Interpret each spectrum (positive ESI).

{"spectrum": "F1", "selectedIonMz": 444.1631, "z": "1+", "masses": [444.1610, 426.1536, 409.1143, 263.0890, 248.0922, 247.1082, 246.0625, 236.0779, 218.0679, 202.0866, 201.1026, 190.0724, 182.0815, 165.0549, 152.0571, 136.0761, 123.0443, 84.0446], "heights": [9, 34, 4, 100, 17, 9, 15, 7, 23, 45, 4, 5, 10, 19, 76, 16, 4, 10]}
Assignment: Fragments with one fitting formula: 136.0761 C8H10NO+, 84.0446 C4H6NO+. No formula scored well. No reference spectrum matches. RT = 144 s

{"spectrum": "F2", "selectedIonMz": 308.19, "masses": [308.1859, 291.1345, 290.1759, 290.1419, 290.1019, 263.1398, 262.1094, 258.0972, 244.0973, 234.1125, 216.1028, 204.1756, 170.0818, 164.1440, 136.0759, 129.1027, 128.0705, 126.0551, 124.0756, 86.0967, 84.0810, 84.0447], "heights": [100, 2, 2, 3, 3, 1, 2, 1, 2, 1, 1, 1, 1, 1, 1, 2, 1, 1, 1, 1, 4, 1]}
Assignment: Fragments with one fitting formula: 164.1440 C11H18N+, 86.0967 C5H12N+, 84.0810 C5H10N+, 84.0447 C4H6NO+. No formula scored well. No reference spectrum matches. RT = 145 s

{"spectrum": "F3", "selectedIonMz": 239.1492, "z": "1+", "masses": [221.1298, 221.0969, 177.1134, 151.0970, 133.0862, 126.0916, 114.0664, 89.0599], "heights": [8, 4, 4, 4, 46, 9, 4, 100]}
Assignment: Fragments with one fitting formula: 133.0862 C6H13O3+, 126.0916 C7H12NO+, 89.0599 C4H9O2+. No formula scored well. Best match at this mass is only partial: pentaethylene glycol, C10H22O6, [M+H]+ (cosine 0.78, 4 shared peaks). RT = 145 s

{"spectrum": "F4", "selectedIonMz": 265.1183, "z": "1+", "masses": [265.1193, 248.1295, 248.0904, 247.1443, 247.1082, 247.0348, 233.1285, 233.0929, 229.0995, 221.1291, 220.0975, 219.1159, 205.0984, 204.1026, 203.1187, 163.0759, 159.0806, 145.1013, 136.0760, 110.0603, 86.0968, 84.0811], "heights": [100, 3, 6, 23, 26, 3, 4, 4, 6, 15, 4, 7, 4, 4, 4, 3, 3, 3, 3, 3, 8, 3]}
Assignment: Fragments with one fitting formula: 136.0760 C8H10NO+, 110.0603 C6H8NO+, 86.0968 C5H12N+, 84.0811 C5H10N+. No formula scored well. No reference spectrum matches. RT = 145 s

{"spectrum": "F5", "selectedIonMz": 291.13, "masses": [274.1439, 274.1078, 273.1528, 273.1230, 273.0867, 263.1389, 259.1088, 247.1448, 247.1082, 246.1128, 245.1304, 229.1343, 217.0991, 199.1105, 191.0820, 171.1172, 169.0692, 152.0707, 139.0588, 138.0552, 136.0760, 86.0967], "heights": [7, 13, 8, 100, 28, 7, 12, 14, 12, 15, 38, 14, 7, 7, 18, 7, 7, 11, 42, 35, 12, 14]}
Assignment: Fragments with one fitting formula: 152.0707 C8H10NO2+, 138.0552 C7H8NO2+, 136.0760 C8H10NO+, 86.0967 C5H12N+. No formula scored well. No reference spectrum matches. RT = 146 s

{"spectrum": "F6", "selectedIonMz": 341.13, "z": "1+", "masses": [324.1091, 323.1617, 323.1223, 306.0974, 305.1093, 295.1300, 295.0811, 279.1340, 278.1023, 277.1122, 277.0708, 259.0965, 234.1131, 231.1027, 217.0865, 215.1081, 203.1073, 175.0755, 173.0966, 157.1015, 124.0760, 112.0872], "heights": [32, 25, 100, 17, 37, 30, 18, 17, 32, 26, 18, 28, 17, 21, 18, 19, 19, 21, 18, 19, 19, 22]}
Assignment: Fragments with one fitting formula: 124.0760 C7H10NO+, 112.0872 C5H10N3+. No formula scored well. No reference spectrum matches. RT = 147 s

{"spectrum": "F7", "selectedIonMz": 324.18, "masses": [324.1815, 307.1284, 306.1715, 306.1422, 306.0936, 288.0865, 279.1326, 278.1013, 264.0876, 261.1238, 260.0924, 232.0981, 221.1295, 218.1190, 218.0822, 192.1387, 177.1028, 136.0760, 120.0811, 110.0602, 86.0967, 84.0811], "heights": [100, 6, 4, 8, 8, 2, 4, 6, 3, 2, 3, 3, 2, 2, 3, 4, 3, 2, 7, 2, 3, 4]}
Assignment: Fragments with one fitting formula: 136.0760 C8H10NO+, 120.0811 C8H10N+, 110.0602 C6H8NO+, 86.0967 C5H12N+, 84.0811 C5H10N+. No formula scored well. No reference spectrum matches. RT = 147 s

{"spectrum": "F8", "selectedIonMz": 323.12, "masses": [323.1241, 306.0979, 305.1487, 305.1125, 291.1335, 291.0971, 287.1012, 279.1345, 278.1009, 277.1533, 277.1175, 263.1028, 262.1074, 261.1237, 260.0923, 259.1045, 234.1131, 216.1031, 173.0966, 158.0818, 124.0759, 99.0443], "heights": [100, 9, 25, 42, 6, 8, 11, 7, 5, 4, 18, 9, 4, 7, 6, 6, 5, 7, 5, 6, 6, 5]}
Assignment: Fragments with one fitting formula: 124.0759 C7H10NO+, 99.0443 C5H7O2+. No formula scored well. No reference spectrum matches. RT = 149 s

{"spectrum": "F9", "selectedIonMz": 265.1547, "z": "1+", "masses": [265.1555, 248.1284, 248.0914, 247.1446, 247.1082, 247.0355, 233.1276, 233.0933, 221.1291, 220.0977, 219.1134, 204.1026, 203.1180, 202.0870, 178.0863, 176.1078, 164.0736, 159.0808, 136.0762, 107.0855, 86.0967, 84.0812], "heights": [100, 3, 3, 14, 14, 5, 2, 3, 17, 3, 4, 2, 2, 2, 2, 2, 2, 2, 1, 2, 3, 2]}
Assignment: Fragments with one fitting formula: 136.0762 C8H10NO+, 107.0855 C8H11+, 86.0967 C5H12N+, 84.0812 C5H10N+. No formula scored well. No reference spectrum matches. RT = 150 s

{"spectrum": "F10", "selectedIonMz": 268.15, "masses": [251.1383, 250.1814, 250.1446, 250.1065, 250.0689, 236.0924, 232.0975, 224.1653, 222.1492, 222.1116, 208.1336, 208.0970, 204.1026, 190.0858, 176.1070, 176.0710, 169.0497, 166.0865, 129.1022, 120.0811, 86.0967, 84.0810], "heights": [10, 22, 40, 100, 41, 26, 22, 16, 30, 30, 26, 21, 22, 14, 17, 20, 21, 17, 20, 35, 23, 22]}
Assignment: Fragments with one fitting formula: 129.1022 C6H13N2O+, 120.0811 C8H10N+, 86.0967 C5H12N+, 84.0810 C5H10N+. No formula scored well. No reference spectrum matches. RT = 152 s

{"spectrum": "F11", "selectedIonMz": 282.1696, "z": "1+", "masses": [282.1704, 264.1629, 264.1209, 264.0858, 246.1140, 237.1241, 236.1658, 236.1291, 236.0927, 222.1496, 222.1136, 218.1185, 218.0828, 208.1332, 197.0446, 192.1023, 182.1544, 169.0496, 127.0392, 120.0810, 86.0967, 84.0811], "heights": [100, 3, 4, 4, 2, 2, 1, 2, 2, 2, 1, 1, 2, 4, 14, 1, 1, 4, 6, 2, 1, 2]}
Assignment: Fragments with one fitting formula: 127.0392 C6H7O3+, 120.0810 C8H10N+, 86.0967 C5H12N+, 84.0811 C5H10N+. No formula scored well. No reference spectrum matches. RT = 156 s

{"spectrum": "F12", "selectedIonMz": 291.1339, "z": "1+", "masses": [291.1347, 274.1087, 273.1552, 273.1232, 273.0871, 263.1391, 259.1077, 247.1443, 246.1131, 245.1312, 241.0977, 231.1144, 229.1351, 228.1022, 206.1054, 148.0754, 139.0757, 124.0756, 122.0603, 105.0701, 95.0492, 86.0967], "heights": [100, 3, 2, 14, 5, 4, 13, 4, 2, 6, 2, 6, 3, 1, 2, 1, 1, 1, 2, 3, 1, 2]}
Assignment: Fragments with one fitting formula: 122.0603 C7H8NO+, 105.0701 C8H9+, 95.0492 C6H7O+, 86.0967 C5H12N+. No formula scored well. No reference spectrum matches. RT = 160 s

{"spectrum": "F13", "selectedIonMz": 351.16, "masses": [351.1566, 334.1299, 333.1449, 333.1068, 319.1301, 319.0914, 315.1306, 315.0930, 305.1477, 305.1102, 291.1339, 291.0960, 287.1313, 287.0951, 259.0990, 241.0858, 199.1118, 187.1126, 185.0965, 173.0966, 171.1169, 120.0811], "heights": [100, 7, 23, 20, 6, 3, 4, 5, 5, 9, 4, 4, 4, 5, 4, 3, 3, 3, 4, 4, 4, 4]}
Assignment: Reads as calcium adduct ion (CaC16H27N2O4+). Confidence 0.63. RT = 160 s

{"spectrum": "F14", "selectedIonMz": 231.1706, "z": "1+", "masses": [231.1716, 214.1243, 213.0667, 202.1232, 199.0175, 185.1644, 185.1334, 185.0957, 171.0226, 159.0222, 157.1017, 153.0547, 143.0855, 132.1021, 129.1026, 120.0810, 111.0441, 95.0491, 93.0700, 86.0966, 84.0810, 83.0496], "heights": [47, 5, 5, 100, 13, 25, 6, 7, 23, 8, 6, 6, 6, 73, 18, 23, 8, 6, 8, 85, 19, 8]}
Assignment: Fragments with one fitting formula: 132.1021 C6H14NO2+, 129.1026 C6H13N2O+, 95.0491 C6H7O+, 93.0700 C7H9+, 86.0966 C5H12N+, 84.0810 C5H10N+, 83.0496 C5H7O+. No formula scored well. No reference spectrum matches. RT = 162 s

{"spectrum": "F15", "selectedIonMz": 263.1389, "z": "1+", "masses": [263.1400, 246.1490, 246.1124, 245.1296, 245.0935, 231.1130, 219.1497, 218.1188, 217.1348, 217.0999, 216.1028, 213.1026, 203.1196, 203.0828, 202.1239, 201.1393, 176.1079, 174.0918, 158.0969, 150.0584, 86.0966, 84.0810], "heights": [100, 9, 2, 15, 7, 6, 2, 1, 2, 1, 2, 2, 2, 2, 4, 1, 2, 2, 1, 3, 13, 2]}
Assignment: Fragments with one fitting formula: 158.0969 C11H12N+, 86.0966 C5H12N+, 84.0810 C5H10N+. No formula scored well. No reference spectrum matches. RT = 162 s

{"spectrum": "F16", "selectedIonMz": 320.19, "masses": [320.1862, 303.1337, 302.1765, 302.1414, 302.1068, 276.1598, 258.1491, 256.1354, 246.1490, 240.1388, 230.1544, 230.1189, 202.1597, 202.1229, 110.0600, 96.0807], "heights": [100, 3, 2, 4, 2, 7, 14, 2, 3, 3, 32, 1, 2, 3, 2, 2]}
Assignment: Reads as calcium adduct ion (CaC17H30NO2+). Confidence 0.59. RT = 163 s

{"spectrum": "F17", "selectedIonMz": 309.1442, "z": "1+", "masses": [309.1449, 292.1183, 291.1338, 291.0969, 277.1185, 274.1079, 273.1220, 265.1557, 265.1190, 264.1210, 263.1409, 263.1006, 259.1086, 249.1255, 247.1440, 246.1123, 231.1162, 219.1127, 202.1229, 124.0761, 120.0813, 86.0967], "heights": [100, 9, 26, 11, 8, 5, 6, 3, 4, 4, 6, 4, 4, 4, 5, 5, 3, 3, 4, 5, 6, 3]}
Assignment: Fragments with one fitting formula: 124.0761 C7H10NO+, 120.0813 C8H10N+, 86.0967 C5H12N+. No formula scored well. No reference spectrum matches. RT = 164 s

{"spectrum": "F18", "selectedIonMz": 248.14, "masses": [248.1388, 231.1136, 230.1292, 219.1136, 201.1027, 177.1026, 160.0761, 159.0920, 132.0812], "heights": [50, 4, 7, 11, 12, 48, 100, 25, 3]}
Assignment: Fragments with one fitting formula: 159.0920 C10H11N2+. No formula scored well. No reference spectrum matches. RT = 164 s

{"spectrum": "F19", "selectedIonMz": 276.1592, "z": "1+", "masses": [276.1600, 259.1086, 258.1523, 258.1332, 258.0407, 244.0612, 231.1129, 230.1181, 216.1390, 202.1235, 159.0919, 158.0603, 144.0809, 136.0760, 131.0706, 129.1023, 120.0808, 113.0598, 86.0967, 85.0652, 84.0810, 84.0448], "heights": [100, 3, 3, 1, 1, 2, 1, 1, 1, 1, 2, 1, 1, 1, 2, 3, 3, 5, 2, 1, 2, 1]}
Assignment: Fragments with one fitting formula: 144.0809 C10H10N+, 136.0760 C8H10NO+, 131.0706 C6H11O3+, 129.1023 C6H13N2O+, 120.0808 C8H10N+, 113.0598 C6H9O2+, 86.0967 C5H12N+, 85.0652 C5H9O+, 84.0810 C5H10N+, 84.0448 C4H6NO+. No formula scored well. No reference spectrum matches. RT = 164 s

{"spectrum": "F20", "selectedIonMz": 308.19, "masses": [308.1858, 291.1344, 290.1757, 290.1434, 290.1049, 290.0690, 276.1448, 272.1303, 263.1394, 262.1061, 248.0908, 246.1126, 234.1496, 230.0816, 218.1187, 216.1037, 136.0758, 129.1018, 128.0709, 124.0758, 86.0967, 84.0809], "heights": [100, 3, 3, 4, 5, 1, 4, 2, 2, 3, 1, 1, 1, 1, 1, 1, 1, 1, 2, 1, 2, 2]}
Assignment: Fragments with one fitting formula: 86.0967 C5H12N+, 84.0809 C5H10N+. No formula scored well. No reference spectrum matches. RT = 165 s

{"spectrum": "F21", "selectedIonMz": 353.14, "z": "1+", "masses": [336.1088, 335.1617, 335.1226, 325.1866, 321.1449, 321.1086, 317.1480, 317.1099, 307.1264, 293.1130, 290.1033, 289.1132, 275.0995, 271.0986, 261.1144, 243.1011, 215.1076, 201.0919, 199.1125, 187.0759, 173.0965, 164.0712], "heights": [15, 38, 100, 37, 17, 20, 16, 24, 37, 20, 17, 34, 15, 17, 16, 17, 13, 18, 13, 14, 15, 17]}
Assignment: No formula scored well. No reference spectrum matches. RT = 165 s

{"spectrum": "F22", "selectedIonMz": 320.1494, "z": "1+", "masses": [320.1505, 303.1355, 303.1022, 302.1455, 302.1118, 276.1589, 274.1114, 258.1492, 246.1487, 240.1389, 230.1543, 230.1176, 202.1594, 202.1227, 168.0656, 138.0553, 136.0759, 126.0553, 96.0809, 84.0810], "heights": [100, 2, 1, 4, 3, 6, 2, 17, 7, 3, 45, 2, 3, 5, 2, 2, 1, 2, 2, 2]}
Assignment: No formula scored well. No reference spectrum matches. RT = 165 s

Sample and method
Source given for the study: environmental samples
Acquired on: Q Exactive
Preparation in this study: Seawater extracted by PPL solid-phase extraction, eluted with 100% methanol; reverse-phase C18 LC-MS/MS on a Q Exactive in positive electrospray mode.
Sample: method: C18 reverse phase, positive ESI, Q Exactive; latitude and longitude as deposited: 34.85 N, 121.42 W; material: seawater dissolved organic matter; extract: PPL solid-phase extraction, methanol elution
Dataset: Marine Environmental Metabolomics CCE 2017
